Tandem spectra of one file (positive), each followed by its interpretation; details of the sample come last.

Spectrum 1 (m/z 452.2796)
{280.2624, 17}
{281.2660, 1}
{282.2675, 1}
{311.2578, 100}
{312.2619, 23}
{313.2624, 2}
Likely formula C21H42NO7P ([M+H]+, ion C21H43NO7P+). Class: Glycerophospholipids. (p = 0.99). RT 3.0 min.
Fragment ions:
280.2624 = C18H34NO+
311.2578 = C19H35O3+

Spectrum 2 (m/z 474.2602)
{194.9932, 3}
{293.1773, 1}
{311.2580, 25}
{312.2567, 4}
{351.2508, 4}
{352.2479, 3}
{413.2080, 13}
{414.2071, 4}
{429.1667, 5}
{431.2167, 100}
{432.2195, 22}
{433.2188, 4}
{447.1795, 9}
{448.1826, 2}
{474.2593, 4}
A weak lead: LPE 16:1, C21H42NO7P, [M+Na]+. (p = 0.51). RT 3.1 min.
Fragment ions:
413.2080 = C19H35NaO6P+
431.2167 = C19H37NaO7P+
474.2593 = C21H42NNaO7P+ precursor

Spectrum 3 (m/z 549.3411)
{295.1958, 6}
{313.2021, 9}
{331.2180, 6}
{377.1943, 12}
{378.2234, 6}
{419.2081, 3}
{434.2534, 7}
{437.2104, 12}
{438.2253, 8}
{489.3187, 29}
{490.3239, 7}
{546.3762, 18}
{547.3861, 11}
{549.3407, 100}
Ion formula probably C29H50NaO8+. (p = 0.51). RT 4.5 min.
Fragment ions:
377.1943 = C19H30NaO6+
419.2081 = C21H32NaO7+
437.2104 = C21H34NaO8+
489.3187 = C27H46NaO6+
549.3407 = C29H50NaO8+ precursor

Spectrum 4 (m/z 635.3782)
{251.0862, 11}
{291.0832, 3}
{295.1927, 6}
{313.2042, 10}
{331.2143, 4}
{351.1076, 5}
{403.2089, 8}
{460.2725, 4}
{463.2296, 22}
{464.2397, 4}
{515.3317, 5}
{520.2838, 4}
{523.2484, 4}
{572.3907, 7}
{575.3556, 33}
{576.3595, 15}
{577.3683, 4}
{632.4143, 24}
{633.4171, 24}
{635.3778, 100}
Likely formula C33H56O10 ([M+Na]+, ion C33H56NaO10+). (p = 0.80). RT 4.5 min.
Fragment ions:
295.1927 = C17H27O4+
313.2042 = C17H29O5+
331.2143 = C17H31O6+
351.1076 = C15H20NaO8+
403.2089 = C21H32NaO6+
463.2296 = C23H36NaO8+
523.2484 = C25H40NaO10+
575.3556 = C31H52NaO8+
635.3778 = C33H56NaO10+ precursor

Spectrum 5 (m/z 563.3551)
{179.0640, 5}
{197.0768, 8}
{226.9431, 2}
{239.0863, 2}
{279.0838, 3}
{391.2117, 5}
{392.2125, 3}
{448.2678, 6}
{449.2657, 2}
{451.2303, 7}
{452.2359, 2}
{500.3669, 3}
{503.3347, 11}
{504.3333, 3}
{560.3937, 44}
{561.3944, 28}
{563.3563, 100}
Ion formula probably C30H52NaO8+. RT 5.1 min.

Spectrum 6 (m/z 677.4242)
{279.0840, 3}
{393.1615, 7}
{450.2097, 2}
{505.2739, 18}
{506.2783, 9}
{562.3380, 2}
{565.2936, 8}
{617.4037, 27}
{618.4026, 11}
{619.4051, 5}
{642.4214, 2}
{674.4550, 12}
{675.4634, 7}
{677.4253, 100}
Ion formula probably C36H62NaO10+. (p = 0.66). RT 5.1 min.
Fragment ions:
505.2739 = C26H42NaO8+
565.2936 = C28H46NaO10+
677.4253 = C36H62NaO10+ precursor

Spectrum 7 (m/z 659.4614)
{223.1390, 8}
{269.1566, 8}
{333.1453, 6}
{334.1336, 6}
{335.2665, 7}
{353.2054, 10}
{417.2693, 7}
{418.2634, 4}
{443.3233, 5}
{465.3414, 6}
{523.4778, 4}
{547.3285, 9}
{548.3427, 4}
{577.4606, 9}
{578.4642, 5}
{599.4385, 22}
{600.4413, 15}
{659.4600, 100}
Ion formula probably C36H64N2NaO7+. The call may need more than this one scan. (p = 0.50). RT 5.2 min.
Fragment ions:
465.3414 = C28H46N2NaO2+
599.4385 = C34H60N2NaO5+
659.4600 = C36H64N2NaO7+ precursor

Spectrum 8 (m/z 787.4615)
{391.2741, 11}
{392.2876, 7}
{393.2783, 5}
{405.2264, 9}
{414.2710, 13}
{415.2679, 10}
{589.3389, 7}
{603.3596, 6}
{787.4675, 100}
Ion formula probably C42H68NaO12+. (p = 0.68). RT 5.3 min.
Fragment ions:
603.3596 = C34H51O9+
787.4675 = C42H68NaO12+ precursor

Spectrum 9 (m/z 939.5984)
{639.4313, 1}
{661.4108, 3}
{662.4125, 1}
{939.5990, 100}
[M+Na]+ of C56H84O10, probably CC(C)(C)c1cc(CCC(=O)OCC(CO)(COC(=O)CCc2cc(C(C)(C)C)c(O)c(C(C)(C)C)c2)COC(=O)CCc2cc(C(C)(C)C)c(O)c(C(C)(C)C)c2)cc(C(C)(C)C)c1O. (p = 0.70). RT 5.5 min.
Candidates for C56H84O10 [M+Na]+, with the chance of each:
CC(C)(C)c1cc(CCC(=O)OCC(CO)(COC(=O)CCc2cc(C(C)(C)C)c(O)c(C(C)(C)C)c2)COC(=O)CCc2cc(C(C)(C)C)c(O)c(C(C)(C)C)c2)cc(C(C)(C)C)c1O: 70%
something else: 30%

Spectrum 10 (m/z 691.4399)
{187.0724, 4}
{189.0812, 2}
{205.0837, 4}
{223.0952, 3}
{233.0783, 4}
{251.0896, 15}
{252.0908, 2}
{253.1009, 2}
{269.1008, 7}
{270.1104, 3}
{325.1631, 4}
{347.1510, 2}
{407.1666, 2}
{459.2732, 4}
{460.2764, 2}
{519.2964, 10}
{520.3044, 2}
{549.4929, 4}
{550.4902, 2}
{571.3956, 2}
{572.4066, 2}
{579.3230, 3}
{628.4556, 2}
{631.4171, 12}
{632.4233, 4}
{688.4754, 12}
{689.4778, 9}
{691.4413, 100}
Ion formula probably C37H64NaO10+. (p = 0.58). RT 5.5 min.
Fragment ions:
187.0724 = C10H12NaO2+
347.1510 = C19H23O6+
407.1666 = C19H28NaO8+
459.2732 = C25H40NaO6+
519.2964 = C27H44NaO8+
631.4171 = C35H60NaO8+
691.4413 = C37H64NaO10+ precursor

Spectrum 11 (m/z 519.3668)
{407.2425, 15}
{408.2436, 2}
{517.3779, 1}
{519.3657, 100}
Likely formula C29H52O6 ([M+Na]+, ion C29H52NaO6+). (p = 0.82). RT 5.7 min.
Fragment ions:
407.2425 = C21H36NaO6+
519.3657 = C29H52NaO6+ precursor

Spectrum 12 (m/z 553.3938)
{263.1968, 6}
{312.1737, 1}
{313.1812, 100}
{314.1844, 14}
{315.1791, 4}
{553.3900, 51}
Likely formula C30H58O5S ([M+Na]+, ion C30H58NaO5S+). (p = 0.71). RT 6.1 min.
Candidates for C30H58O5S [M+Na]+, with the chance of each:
Didodecyl 3,3'-sulphinylbispropionate, CCCCCCCCCCCCOC(=O)CC[S+]([O-])CCC(=O)OCCCCCCCCCCCC: 37%
something else: 63%
Fragment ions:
263.1968 = C15H28NaO2+
553.3900 = C30H58NaO5S+ precursor

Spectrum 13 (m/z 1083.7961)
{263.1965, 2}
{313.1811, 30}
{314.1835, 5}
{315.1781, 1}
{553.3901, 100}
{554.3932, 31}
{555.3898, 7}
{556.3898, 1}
Ion formula probably C66H108NaO10+. Another ion of the same compound would help confirm this. Some main peaks are unassigned, so the spectrum may be mixed. RT 6.1 min.

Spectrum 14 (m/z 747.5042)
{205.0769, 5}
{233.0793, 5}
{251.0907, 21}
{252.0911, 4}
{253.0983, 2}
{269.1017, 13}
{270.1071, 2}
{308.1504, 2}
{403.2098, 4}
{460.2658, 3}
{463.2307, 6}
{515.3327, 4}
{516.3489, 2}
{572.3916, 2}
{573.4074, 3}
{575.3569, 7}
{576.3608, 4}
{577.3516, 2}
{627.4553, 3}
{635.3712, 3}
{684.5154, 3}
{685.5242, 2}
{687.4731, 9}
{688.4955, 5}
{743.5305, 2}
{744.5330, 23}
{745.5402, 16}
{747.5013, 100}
Ion formula probably C41H72NaO10+. (p = 0.63). RT 6.3 min.
Fragment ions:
463.2307 = C23H36NaO8+
515.3327 = C29H48NaO6+
573.4074 = C33H58NaO6+
575.3569 = C31H52NaO8+
635.3712 = C33H56NaO10+
687.4731 = C39H68NaO8+
747.5013 = C41H72NaO10+ precursor

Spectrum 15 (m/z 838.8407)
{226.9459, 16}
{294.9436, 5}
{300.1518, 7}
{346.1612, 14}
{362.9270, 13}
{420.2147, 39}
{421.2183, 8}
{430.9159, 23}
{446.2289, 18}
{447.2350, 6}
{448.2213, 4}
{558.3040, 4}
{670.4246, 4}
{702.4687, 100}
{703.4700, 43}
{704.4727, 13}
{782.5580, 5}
Reads as salt cluster ion (C12H8O20F6Na11+). A better scan would help confirm this. (p = 0.88). RT 6.4 min.

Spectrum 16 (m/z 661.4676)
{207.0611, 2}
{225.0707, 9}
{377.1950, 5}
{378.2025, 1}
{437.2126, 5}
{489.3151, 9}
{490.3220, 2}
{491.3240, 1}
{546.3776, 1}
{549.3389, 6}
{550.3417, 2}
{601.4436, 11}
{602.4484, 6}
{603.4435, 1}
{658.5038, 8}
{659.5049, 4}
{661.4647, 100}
Likely formula C37H66O8 ([M+Na]+, ion C37H66NaO8+). (p = 0.86). RT 6.4 min.
Fragment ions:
207.0611 = C9H12NaO4+
377.1950 = C19H30NaO6+
437.2126 = C21H34NaO8+
489.3151 = C27H46NaO6+
549.3389 = C29H50NaO8+
601.4436 = C35H62NaO6+
661.4647 = C37H66NaO8+ precursor

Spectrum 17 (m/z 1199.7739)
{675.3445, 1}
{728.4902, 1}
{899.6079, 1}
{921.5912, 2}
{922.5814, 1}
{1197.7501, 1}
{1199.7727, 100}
[M+Na]+ of C73H108O12, probably Antioxidant 1010, CC(C)(C)c1cc(CCC(=O)OCC(COC(=O)CCc2cc(C(C)(C)C)c(O)c(C(C)(C)C)c2)(COC(=O)CCc2cc(C(C)(C)C)c(O)c(C(C)(C)C)c2)COC(=O)CCc2cc(C(C)(C)C)c(O)c(C(C)(C)C)c2)cc(C(C)(C)C)c1O. (p = 0.71). RT 6.7 min.
Candidates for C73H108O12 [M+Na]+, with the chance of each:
Antioxidant 1010, CC(C)(C)c1cc(CCC(=O)OCC(COC(=O)CCc2cc(C(C)(C)C)c(O)c(C(C)(C)C)c2)(COC(=O)CCc2cc(C(C)(C)C)c(O)c(C(C)(C)C)c2)COC(=O)CCc2cc(C(C)(C)C)c(O)c(C(C)(C)C)c2)cc(C(C)(C)C)c1O: 71%
something else: 29%

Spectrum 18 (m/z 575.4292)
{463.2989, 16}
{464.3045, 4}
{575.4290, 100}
Likely formula C33H60O6 ([M+Na]+, ion C33H60NaO6+). (p = 0.77). RT 6.7 min.
Candidates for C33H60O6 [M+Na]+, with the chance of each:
tris(2-ethylhexyl) cyclohexane-1,2,4-tricarboxylate, CCCCC(CC)COC(=O)C1CCC(C(=O)OCC(CC)CCCC)C(C(=O)OCC(CC)CCCC)C1: 30%
tris(2-ethylhexyl) cyclohexane-1,3,5-tricarboxylate, CCCCC(CC)COC(=O)C1CC(C(=O)OCC(CC)CCCC)CC(C(=O)OCC(CC)CCCC)C1: 10%
tris(2-ethylhexyl) cyclohexane-1,2,3-tricarboxylate, CCCCC(CC)COC(=O)C1CCCC(C(=O)OCC(CC)CCCC)C1C(=O)OCC(CC)CCCC: 4%
tris(6-methylheptyl) cyclohexane-1,2,4-tricarboxylate, CC(C)CCCCCOC(=O)C1CCC(C(=O)OCCCCCC(C)C)C(C(=O)OCCCCCC(C)C)C1: 3%
something else: 53%
Fragment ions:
463.2989 = C25H44NaO6+
575.4290 = C33H60NaO6+ precursor

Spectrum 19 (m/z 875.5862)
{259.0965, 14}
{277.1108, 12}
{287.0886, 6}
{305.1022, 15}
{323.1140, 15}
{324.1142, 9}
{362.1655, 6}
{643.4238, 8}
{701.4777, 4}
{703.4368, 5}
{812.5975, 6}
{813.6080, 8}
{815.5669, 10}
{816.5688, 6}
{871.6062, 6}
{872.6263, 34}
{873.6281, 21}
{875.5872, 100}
Ion formula probably C48H84NaO12+. (p = 0.57). RT 7.1 min.
Fragment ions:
643.4238 = C36H60NaO8+
703.4368 = C38H64NaO10+
875.5872 = C48H84NaO12+ precursor

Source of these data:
Source given for the study: Actinobacterial Strains
Instrument: Bruker micrOTOF-QIII
Study design: Extracts of marine actinobacterial strains from a strain library were profiled by mass spectrometry for natural product discovery. Each run is a different strain isolated from marine sediments or turtle grass at various sites. There are no replicate groups or interventions.
Preparation in this study: Bacterial strain extracts analysed by LC-MS on a Bruker micrOTOF-QIII.
This injection: strain: CNT356; method: Bruker micrOTOF-QIII; material: Sediment
Project: Extracts and Metadata of 1000 Marine Actinobacterial Strains
Accession: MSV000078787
